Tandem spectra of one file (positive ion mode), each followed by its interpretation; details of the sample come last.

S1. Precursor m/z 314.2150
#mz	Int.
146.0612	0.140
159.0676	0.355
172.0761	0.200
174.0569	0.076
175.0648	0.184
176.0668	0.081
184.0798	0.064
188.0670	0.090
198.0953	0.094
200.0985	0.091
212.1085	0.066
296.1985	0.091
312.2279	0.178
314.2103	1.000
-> Best ion formula, uncertain: C20H28NO2+. Eluted at 4.7 min.
Candidates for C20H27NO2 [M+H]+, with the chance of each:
  1-hydroxy-2-[(Z)-undec-4-enyl]quinolin-4-one, CCCCCCC=CCCCc1cc(=O)c2ccccc2n1O 0.07
  1-methoxy-3-methyl-2-[(E)-non-2-enyl]quinolin-4-one, CCCCCCC=CCc1c(C)c(=O)c2ccccc2n1OC 0.05
  other 0.88
Annotated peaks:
  314.2103 C20H28NO2+ (precursor)
  296.1985 C20H26NO+ loss of H2O
  212.1085 C14H14NO+ loss of C6H14O
  174.0569 C10H8NO2+ loss of C10H20
  172.0761 C11H10NO+ loss of C9H18O
  146.0612 C9H8NO+ loss of C11H20O

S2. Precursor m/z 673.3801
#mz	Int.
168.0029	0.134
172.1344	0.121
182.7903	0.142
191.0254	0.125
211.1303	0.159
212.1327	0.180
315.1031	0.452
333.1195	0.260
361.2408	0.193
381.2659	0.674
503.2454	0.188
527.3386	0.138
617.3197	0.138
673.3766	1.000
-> Best ion formula, uncertain: C32H58NaO13+. Eluted at 4.7 min.
Candidates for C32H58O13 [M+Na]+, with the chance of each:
  Rha-Rha-C10-C10, CCCCCCCC(CC(=O)O)OC(=O)CC(CCCCCCC)OC1OC(C)C(O)C(O)C1OC1OC(C)C(O)C(O)C1O 0.39
  CCCCCCCC(CC(=O)O)OC(=O)CC(CCCCCCC)OC1OC(C)C(O)C(OC2OC(C)C(O)C(O)C2O)C1O 0.06
  other 0.55
Annotated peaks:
  673.3766 C32H58NaO13+ (precursor)
  617.3197 C28H50NaO13+ loss of C4H8
  381.2659 C22H37O5+
  361.2408 C22H33O4+
  333.1195 C14H21O9+

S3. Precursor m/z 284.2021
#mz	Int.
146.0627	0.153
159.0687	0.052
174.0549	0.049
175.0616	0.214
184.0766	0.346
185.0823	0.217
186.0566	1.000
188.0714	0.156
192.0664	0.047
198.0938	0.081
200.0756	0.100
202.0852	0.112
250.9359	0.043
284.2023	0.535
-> Likely calcium adduct ion: CaC13H30N3O+. Eluted at 4.7 min.

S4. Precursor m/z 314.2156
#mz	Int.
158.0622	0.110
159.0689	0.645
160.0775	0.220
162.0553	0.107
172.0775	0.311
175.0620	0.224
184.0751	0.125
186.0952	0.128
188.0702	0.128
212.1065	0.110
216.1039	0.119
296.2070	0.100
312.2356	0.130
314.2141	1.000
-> Ion C20H28NO2+, likely [M+H]+ of C20H27NO2; structure open. Likely class: Quinolines and derivatives. Eluted at 4.7 min.
Candidates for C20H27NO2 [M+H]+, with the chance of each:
  2-((Z)-undec-4'-enyl)-4-hydroxyquinoline N-oxide, CCCCCCC=CCCCc1cc(O)c2ccccc2[n+]1[O-] 0.30
  other 0.70
Annotated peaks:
  314.2141 C20H28NO2+ (precursor)
  216.1039 C13H14NO2+ loss of C7H14
  212.1065 C14H14NO+ loss of C6H14O
  188.0702 C11H10NO2+ loss of C9H18
  184.0751 C12H10NO+ loss of C8H18O
  172.0775 C11H10NO+ loss of C9H18O
  162.0553 C9H8NO2+ loss of C11H20
  160.0775 C10H10NO+ loss of C10H18O

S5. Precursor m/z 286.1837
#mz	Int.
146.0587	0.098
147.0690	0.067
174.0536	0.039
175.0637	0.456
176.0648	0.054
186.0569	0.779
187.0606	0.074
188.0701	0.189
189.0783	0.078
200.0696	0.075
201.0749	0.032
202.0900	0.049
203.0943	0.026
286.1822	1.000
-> Likely calcium adduct ion: CaC15H29NNa+. Eluted at 4.8 min.

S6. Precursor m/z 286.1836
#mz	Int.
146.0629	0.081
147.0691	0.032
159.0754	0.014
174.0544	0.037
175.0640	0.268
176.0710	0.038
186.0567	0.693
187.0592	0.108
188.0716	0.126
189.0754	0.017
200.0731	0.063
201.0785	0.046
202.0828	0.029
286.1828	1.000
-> Likely calcium adduct ion: CaC15H29NNa+. Eluted at 4.8 min.

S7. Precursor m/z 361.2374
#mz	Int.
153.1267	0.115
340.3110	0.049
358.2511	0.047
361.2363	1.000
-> Best ion formula, uncertain: C22H33O4+. Eluted at 4.8 min.
Annotated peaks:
  361.2363 C22H33O4+ (precursor)
  153.1267 C10H17O+

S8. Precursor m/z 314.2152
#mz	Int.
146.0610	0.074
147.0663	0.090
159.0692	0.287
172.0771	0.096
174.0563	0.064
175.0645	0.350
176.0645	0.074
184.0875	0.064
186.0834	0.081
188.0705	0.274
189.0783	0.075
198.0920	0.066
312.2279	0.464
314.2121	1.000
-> Best ion formula, uncertain: C20H28NO2+. Eluted at 4.9 min.
Candidates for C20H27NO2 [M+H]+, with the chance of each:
  1-hydroxy-2-[(Z)-undec-4-enyl]quinolin-4-one, CCCCCCC=CCCCc1cc(=O)c2ccccc2n1O 0.07
  1-methoxy-3-methyl-2-[(E)-non-2-enyl]quinolin-4-one, CCCCCCC=CCc1c(C)c(=O)c2ccccc2n1OC 0.05
  other 0.88
Annotated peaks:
  314.2121 C20H28NO2+ (precursor)
  198.0920 C13H12NO+ loss of C7H16O
  188.0705 C11H10NO2+ loss of C9H18
  174.0563 C10H8NO2+ loss of C10H20
  172.0771 C11H10NO+ loss of C9H18O
  146.0610 C9H8NO+ loss of C11H20O

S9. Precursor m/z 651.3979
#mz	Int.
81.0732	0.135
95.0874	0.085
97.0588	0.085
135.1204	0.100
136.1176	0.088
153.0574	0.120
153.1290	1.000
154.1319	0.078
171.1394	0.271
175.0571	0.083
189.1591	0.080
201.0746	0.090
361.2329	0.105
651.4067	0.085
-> Ion C32H59O13+, likely [M+H]+ of C32H58O13; structure open. Eluted at 4.9 min.
Candidates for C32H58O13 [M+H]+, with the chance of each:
  CCCCCCCC(CC(=O)O)OC(=O)CC(CCCCCCC)OC1OC(C)C(O)C(OC2OC(C)C(O)C(O)C2O)C1O 0.32
  Rha-Rha-C10-C10, CCCCCCCC(CC(=O)O)OC(=O)CC(CCCCCCC)OC1OC(C)C(O)C(O)C1OC1OC(C)C(O)C(O)C1O 0.30
  other 0.38
Annotated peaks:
  201.0746 C9H13O5+
  171.1394 C10H19O2+
  153.1290 C10H17O+

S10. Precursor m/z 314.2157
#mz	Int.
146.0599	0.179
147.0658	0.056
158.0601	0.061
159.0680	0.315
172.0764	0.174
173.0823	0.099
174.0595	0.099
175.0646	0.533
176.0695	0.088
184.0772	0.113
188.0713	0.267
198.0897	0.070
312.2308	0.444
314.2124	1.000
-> Ion C20H28NO2+, likely [M+H]+ of C20H27NO2; structure open. Likely class: Quinolines and derivatives. Eluted at 4.9 min.
Candidates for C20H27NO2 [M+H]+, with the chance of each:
  1-hydroxy-2-[(Z)-undec-4-enyl]quinolin-4-one, CCCCCCC=CCCCc1cc(=O)c2ccccc2n1O 0.27
  1-methoxy-3-methyl-2-[(E)-non-2-enyl]quinolin-4-one, CCCCCCC=CCc1c(C)c(=O)c2ccccc2n1OC 0.04
  other 0.69
Annotated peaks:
  314.2124 C20H28NO2+ (precursor)
  198.0897 C13H12NO+ loss of C7H16O
  188.0713 C11H10NO2+ loss of C9H18
  184.0772 C12H10NO+ loss of C8H18O
  172.0764 C11H10NO+ loss of C9H18O
  158.0601 C10H8NO+ loss of C10H20O
  146.0599 C9H8NO+ loss of C11H20O

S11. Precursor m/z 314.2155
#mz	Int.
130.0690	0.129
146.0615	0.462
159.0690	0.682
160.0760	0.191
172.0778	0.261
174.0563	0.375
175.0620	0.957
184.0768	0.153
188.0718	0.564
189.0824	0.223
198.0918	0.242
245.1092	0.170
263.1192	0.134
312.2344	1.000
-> Best ion formula, uncertain: C20H28NO2+. Eluted at 5.0 min.
Candidates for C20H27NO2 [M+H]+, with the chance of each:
  1-hydroxy-2-[(Z)-undec-4-enyl]quinolin-4-one, CCCCCCC=CCCCc1cc(=O)c2ccccc2n1O 0.07
  1-methoxy-3-methyl-2-[(E)-non-2-enyl]quinolin-4-one, CCCCCCC=CCc1c(C)c(=O)c2ccccc2n1OC 0.05
  other 0.88
Annotated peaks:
  198.0918 C13H12NO+ loss of C7H16O
  188.0718 C11H10NO2+ loss of C9H18
  184.0768 C12H10NO+ loss of C8H18O
  174.0563 C10H8NO2+ loss of C10H20
  160.0760 C10H10NO+ loss of C10H18O
  146.0615 C9H8NO+ loss of C11H20O

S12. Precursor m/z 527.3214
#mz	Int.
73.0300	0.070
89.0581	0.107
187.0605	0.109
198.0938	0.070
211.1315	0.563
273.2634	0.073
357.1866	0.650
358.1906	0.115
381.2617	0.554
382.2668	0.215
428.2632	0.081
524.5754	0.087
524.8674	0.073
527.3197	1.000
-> [M+Na]+ of C26H48O9; probably Rha-C10-C10, CCCCCCCC(CC(=O)O)OC(=O)CC(CCCCCCC)OC1OC(C)C(O)C(O)C1O or a near isomer. Likely class: Fatty Acyls. Eluted at 5.0 min.
Candidates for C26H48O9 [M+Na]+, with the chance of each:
  Rha-C10-C10, CCCCCCCC(CC(=O)O)OC(=O)CC(CCCCCCC)OC1OC(C)C(O)C(O)C1O 0.77
  other 0.23
Annotated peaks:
  527.3197 C26H48NaO9+ (precursor)
  381.2617 C20H38NaO5+ loss of C6H10O4
  187.0605 C8H11O5+
  89.0581 C4H9O2+
  73.0300 C3H5O2+

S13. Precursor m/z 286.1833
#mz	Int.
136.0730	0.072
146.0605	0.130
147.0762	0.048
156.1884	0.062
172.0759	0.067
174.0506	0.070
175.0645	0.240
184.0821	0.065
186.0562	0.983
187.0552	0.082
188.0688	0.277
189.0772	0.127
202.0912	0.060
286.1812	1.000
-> Likely calcium adduct ion: CaC15H29NNa+. Eluted at 5.0 min.

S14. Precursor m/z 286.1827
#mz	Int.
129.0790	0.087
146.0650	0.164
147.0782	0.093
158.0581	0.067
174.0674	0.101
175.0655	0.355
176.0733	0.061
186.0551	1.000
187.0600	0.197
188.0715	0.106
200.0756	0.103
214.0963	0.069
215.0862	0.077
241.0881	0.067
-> Likely calcium adduct ion: CaC15H29NNa+. Eluted at 5.0 min.

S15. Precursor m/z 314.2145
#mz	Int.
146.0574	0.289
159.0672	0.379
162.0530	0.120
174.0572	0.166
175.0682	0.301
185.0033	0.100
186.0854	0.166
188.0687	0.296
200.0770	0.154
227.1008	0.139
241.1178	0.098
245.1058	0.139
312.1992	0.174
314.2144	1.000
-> Best ion formula, uncertain: C20H28NO2+. Eluted at 5.0 min.

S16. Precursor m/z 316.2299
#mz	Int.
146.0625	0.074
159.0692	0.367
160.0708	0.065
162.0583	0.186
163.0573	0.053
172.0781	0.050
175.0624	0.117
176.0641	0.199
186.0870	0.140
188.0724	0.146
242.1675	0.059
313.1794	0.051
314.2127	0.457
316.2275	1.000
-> Best ion formula, uncertain: C20H30NO2+. A better scan would help confirm this. Eluted at 5.1 min.

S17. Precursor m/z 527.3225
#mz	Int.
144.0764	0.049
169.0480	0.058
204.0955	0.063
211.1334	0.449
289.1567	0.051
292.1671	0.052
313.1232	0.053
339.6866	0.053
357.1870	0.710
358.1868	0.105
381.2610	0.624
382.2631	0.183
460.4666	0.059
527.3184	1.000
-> [M+Na]+ of C26H48O9; probably Rha-C10-C10, CCCCCCCC(CC(=O)O)OC(=O)CC(CCCCCCC)OC1OC(C)C(O)C(O)C1O or a near isomer. Eluted at 5.1 min.
Candidates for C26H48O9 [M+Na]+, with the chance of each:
  Rha-C10-C10, CCCCCCCC(CC(=O)O)OC(=O)CC(CCCCCCC)OC1OC(C)C(O)C(O)C1O 0.77
  other 0.23
Annotated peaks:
  527.3184 C26H48NaO9+ (precursor)
  381.2610 C20H38NaO5+ loss of C6H10O4
  313.1232 C13H22NaO7+
  211.1334 C12H19O3+

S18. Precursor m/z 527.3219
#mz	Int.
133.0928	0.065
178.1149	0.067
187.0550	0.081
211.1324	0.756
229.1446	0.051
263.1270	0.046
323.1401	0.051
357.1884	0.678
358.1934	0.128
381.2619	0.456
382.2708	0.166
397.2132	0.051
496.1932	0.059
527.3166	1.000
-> [M+Na]+ of C26H48O9; probably Rha-C10-C10, CCCCCCCC(CC(=O)O)OC(=O)CC(CCCCCCC)OC1OC(C)C(O)C(O)C1O or a near isomer. Likely class: Fatty Acyls. Eluted at 5.1 min.
Candidates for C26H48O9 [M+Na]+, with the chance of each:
  Rha-C10-C10, CCCCCCCC(CC(=O)O)OC(=O)CC(CCCCCCC)OC1OC(C)C(O)C(O)C1O 0.78
  other 0.22
Annotated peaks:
  527.3166 C26H48NaO9+ (precursor)
  381.2619 C20H38NaO5+ loss of C6H10O4
  229.1446 C12H21O4+

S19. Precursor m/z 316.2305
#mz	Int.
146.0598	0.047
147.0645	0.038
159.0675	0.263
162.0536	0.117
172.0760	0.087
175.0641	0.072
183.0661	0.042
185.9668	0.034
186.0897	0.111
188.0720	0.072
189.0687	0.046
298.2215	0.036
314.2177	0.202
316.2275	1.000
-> Best ion formula, uncertain: C20H30NO2+. Eluted at 5.1 min.
Annotated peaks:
  316.2275 C20H30NO2+ (precursor)
  188.0720 C11H10NO2+ loss of C9H20
  186.0897 C12H12NO+ loss of C8H18O
  172.0760 C11H10NO+ loss of C9H20O
  162.0536 C9H8NO2+ loss of C11H22
  146.0598 C9H8NO+ loss of C11H22O

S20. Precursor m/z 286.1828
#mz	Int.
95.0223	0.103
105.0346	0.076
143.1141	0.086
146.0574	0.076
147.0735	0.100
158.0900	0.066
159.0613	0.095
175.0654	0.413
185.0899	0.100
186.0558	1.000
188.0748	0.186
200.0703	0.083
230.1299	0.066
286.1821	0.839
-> Ion C18H24NO2+, likely [M+H]+ of C18H23NO2; structure open. Likely class: Quinolines and derivatives. A better scan would help confirm this. Eluted at 5.1 min.
Candidates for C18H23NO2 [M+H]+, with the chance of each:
  1-hydroxy-2-(non-1-en-1-yl)quinolin-4-one, CCCCCCCC=Cc1cc(=O)c2ccccc2n1O 0.30
  CCCCCCCC=Cc1[nH]c2ccccc2c(=O)c1O (in silico) 0.06
  other 0.64
Annotated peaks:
  286.1821 C18H24NO2+ (precursor)
  200.0703 C12H10NO2+ loss of C6H14
  186.0558 C11H8NO2+ loss of C7H16
  105.0346 C7H5O+ loss of C11H19NO

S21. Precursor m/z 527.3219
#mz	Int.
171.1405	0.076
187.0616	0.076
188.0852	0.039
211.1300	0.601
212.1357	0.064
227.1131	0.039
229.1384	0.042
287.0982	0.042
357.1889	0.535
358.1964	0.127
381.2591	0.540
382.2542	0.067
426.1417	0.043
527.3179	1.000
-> [M+Na]+ of C26H48O9; probably Rha-C10-C10, CCCCCCCC(CC(=O)O)OC(=O)CC(CCCCCCC)OC1OC(C)C(O)C(O)C1O or a near isomer. Eluted at 5.2 min.
Candidates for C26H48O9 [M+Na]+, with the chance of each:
  Rha-C10-C10, CCCCCCCC(CC(=O)O)OC(=O)CC(CCCCCCC)OC1OC(C)C(O)C(O)C1O 0.77
  other 0.23
Annotated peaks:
  527.3179 C26H48NaO9+ (precursor)
  381.2591 C20H38NaO5+ loss of C6H10O4
  229.1384 C10H22NaO4+
  227.1131 C8H19O7+
  211.1300 C10H20NaO3+
  187.0616 C8H11O5+

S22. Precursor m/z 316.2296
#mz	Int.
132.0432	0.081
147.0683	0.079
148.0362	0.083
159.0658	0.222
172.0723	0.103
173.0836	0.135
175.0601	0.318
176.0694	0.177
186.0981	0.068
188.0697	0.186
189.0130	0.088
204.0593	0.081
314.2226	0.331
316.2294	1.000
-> Best ion formula, uncertain: C20H30NO2+. Eluted at 5.2 min.

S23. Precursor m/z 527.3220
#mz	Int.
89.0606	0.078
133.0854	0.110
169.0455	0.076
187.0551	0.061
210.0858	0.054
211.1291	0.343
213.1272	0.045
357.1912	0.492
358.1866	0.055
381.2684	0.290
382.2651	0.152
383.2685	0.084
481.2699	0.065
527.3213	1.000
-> [M+Na]+ of C26H48O9; probably Rha-C10-C10, CCCCCCCC(CC(=O)O)OC(=O)CC(CCCCCCC)OC1OC(C)C(O)C(O)C1O or a near isomer. Likely class: Fatty Acyls. Eluted at 5.3 min.
Candidates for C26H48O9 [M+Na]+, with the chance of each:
  Rha-C10-C10, CCCCCCCC(CC(=O)O)OC(=O)CC(CCCCCCC)OC1OC(C)C(O)C(O)C1O 0.78
  other 0.22
Annotated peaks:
  527.3213 C26H48NaO9+ (precursor)
  211.1291 C10H20NaO3+
  169.0455 C6H10NaO4+
  133.0854 C6H13O3+
  89.0606 C4H9O2+

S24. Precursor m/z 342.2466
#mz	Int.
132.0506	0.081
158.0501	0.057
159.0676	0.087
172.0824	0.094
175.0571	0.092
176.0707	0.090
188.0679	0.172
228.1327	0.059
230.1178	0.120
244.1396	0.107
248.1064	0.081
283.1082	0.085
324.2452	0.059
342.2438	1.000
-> Best ion formula, uncertain: C22H32NO2+. A better scan would help confirm this. Eluted at 5.3 min.

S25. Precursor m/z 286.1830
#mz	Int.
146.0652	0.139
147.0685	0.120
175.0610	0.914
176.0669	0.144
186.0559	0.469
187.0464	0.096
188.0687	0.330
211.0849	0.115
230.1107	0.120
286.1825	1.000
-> Likely calcium adduct ion: CaC15H29NNa+. Eluted at 5.3 min.

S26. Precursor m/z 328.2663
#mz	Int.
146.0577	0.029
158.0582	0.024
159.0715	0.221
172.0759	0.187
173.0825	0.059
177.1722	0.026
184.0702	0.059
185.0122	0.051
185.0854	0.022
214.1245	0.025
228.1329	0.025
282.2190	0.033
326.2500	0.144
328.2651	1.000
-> Best ion formula, uncertain: C22H34NO+. Eluted at 5.6 min.

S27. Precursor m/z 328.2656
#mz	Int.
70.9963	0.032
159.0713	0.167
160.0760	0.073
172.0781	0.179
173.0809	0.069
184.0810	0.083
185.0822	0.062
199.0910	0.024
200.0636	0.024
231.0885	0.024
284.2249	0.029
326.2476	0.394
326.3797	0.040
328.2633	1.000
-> Best ion formula, uncertain: C22H34NO+. A better scan would help confirm this. Eluted at 5.6 min.

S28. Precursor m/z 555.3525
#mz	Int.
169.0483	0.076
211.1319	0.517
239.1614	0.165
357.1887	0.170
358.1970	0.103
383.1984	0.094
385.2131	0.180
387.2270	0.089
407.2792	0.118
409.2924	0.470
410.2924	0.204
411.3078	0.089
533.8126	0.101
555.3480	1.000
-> Ion C28H52NaO9+, likely [M+Na]+ of C28H52O9; structure open. A better scan would help confirm this. Eluted at 5.6 min.
Candidates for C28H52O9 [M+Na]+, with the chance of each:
  CCCCCCCCCC(CC(=O)O)OC(=O)CC(CCCCCCC)OC1OC(C)C(O)C(O)C1O 0.30
  CCCCCCCCCC(CC(=O)OC(CCCCCCC)CC(=O)O)OC1OC(C)C(O)C(O)C1O 0.10
  other 0.60
Annotated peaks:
  555.3480 C28H52NaO9+ (precursor)
  409.2924 C22H42NaO5+ loss of C6H10O4
  407.2792 C22H40NaO5+ loss of C6H12O4

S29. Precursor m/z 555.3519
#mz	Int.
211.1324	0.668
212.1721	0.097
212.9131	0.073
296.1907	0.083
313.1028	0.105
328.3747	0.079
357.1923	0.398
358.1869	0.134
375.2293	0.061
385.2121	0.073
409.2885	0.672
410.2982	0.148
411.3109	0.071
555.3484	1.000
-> Best ion formula, uncertain: C28H52NaO9+. A better scan would help confirm this. Eluted at 5.7 min.
Candidates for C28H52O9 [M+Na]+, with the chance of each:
  CCCCCCCCCC(CC(=O)O)OC(=O)CC(CCCCCCC)OC1OC(C)C(O)C(O)C1O 0.28
  CCCCCCCCCC(CC(=O)OC(CCCCCCC)CC(=O)O)OC1OC(C)C(O)C(O)C1O 0.07
  other 0.65
Annotated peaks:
  555.3484 C28H52NaO9+ (precursor)
  409.2885 C22H42NaO5+ loss of C6H10O4

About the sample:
Source: Pseudomonas aeruginosa
Instrument: microTOF LC
Strain: PA14
Genotype: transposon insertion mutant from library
Extract: ethyl acetate/methanol
Study: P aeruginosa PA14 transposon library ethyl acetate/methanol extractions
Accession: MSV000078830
